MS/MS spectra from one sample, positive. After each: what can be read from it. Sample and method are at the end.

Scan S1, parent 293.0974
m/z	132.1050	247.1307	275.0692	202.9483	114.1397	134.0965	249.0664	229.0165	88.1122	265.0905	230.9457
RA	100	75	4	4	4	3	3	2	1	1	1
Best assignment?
Ion formula probably C10H17N2O8+. This ion alone may not settle the call. Some main peaks are unassigned, so the spectrum may be mixed. Retention time: 3.5 min.

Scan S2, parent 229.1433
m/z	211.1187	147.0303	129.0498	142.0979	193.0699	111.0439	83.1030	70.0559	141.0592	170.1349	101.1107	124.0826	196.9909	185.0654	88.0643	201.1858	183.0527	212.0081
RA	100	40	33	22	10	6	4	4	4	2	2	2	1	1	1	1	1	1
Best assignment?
Ion formula probably C12H21O4+. This scan alone may not settle the call. Some main peaks are unassigned, so the spectrum may be mixed. Retention time: 3.5 min.

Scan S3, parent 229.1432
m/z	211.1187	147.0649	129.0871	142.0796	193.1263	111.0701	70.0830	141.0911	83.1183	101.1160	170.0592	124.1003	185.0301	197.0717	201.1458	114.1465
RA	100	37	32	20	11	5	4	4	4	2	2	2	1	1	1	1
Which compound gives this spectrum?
Ion formula probably C12H21O4+. This scan alone may not settle the call. Some main peaks are unassigned, so the spectrum may be mixed. Retention time: 3.5 min.

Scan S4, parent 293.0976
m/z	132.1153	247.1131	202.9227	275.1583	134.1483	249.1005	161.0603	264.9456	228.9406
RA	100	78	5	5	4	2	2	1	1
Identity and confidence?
Likely metal adduct ion. This scan alone may not settle the call. (p = 0.80). Retention time: 3.5 min.

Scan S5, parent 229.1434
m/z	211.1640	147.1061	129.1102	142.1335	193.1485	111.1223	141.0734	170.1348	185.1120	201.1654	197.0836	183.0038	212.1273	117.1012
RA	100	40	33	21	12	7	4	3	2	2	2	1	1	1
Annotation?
The ion is C12H21O4+. This scan alone may not settle the call. Some main peaks are unassigned, so the spectrum may be mixed. Retention time: 3.5 min.

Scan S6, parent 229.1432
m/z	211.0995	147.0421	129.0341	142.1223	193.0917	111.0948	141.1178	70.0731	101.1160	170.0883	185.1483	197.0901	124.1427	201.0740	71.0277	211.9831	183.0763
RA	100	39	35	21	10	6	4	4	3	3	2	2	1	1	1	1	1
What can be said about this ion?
The ion is C12H21O4+. This scan alone may not settle the call. Some main peaks are unassigned, so the spectrum may be mixed. Retention time: 3.5 min.

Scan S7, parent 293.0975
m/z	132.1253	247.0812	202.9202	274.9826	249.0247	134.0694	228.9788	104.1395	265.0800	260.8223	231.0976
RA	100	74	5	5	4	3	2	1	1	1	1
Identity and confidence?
Ion formula probably C10H17N2O8+. This ion alone may not settle the call. Retention time: 3.5 min.

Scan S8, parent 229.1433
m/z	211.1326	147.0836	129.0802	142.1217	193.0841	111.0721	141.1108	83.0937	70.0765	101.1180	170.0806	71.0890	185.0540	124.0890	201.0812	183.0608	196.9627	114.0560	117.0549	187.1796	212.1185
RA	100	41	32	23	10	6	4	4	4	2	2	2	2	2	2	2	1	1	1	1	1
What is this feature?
The ion is C12H21O4+. This scan alone may not settle the call. Some main peaks are unassigned, so the spectrum may be mixed. Retention time: 3.6 min.

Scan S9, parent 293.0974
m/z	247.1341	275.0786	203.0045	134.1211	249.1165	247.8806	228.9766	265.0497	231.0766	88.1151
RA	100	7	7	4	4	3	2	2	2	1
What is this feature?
Ion formula probably C10H17N2O8+. This ion alone may not settle the call. Some main peaks are unassigned, so the spectrum may be mixed. Retention time: 3.6 min.

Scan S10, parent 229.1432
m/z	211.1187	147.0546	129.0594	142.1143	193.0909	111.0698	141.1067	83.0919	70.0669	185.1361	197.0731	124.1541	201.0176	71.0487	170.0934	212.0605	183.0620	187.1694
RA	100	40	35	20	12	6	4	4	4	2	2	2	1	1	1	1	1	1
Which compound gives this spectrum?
The ion is C12H21O4+. This scan alone may not settle the call. Some main peaks are unassigned, so the spectrum may be mixed. Retention time: 3.6 min.

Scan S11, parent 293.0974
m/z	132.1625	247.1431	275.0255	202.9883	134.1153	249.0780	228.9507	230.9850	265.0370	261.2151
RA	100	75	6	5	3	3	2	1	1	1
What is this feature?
Ion formula probably C10H17N2O8+. This ion alone may not settle the call. Some main peaks are unassigned, so the spectrum may be mixed. Retention time: 3.6 min.

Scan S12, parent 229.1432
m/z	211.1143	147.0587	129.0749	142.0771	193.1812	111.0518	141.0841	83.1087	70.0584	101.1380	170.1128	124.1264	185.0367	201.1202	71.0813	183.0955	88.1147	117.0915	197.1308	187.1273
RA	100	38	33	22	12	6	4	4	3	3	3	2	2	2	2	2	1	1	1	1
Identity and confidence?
The ion is C12H21O4+. This scan alone may not settle the call. Some main peaks are unassigned, so the spectrum may be mixed. Retention time: 3.6 min.

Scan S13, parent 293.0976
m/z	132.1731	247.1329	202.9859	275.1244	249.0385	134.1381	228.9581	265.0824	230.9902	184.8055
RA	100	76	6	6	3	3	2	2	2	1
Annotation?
Likely metal adduct ion. This scan alone may not settle the call. (p = 0.80). Retention time: 3.6 min.

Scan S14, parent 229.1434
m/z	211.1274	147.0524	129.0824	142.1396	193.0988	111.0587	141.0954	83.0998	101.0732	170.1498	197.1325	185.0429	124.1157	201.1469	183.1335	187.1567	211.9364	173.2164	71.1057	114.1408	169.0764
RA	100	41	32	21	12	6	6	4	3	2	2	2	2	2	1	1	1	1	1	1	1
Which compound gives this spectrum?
The ion is C12H21O4+. This scan alone may not settle the call. Some main peaks are unassigned, so the spectrum may be mixed. Retention time: 3.6 min.

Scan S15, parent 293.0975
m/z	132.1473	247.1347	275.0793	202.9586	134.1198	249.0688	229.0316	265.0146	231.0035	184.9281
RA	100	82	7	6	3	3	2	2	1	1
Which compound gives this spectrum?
Ion formula probably C10H17N2O8+. This ion alone may not settle the call. Some main peaks are unassigned, so the spectrum may be mixed. Retention time: 3.6 min.

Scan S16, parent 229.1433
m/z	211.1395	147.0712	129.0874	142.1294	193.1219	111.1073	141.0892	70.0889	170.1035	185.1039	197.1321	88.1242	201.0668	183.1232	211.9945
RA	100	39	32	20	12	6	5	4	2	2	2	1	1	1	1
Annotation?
Ion formula probably C12H21O4+. This scan alone may not settle the call. Some main peaks are unassigned, so the spectrum may be mixed. Retention time: 3.6 min.

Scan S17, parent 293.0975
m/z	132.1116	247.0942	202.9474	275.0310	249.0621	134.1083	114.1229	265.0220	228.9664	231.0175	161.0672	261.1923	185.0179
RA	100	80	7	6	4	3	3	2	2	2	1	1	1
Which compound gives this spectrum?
Ion formula probably C10H17N2O8+. This ion alone may not settle the call. Retention time: 3.6 min.

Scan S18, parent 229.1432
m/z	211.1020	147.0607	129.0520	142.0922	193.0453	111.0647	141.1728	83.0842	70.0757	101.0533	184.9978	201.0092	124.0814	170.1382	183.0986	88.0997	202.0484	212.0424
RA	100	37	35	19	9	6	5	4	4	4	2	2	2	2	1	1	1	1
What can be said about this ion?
The ion is C12H21O4+. This scan alone may not settle the call. Some main peaks are unassigned, so the spectrum may be mixed. Retention time: 3.6 min.

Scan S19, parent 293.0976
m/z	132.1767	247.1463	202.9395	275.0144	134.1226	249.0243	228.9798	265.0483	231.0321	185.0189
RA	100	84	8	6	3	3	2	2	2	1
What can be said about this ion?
Ion formula probably C10H17N2O8+. This ion alone may not settle the call. Some main peaks are unassigned, so the spectrum may be mixed. Retention time: 3.7 min.

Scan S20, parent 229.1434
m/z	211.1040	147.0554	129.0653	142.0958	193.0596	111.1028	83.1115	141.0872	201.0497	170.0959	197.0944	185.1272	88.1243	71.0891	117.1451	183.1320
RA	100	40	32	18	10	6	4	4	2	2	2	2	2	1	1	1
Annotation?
Ion formula probably C12H21O4+. This scan alone may not settle the call. Some main peaks are unassigned, so the spectrum may be mixed. Retention time: 3.7 min.

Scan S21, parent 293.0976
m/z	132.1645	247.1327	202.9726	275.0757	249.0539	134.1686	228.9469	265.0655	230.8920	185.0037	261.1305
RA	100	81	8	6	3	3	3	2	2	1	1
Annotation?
Likely metal adduct ion. This scan alone may not settle the call. (p = 0.79). Retention time: 3.7 min.

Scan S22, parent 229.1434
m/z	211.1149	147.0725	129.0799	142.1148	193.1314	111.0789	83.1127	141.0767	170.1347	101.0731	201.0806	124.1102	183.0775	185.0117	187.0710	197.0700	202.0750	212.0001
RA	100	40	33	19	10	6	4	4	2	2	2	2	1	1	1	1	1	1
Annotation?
The ion is C12H21O4+. This scan alone may not settle the call. Some main peaks are unassigned, so the spectrum may be mixed. Retention time: 3.7 min.

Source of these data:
Source: Homo sapiens
MS platform: LTQ Orbitrap Velos (Thermo Scientific)
Material: maternal plasma
Data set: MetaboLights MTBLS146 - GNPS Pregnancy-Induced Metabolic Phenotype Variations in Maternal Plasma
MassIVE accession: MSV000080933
